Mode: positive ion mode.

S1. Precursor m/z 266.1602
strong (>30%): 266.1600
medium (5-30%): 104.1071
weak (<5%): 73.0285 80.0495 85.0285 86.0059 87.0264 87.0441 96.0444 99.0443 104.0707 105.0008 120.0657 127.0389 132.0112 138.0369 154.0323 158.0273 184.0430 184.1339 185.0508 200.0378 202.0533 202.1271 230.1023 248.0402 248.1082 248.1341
Tentative composition C11H24NO6+. RT 8.1 min. CE 30.

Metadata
Source: Arabidopsis thaliana
Mass spectrometer: Thermo Q Exactive HF hybrid Orbitrap
Method: HILIC amide, positive mode
Material: plant tissue
Study: Arabidopsis Nit1 knockout metabolomics
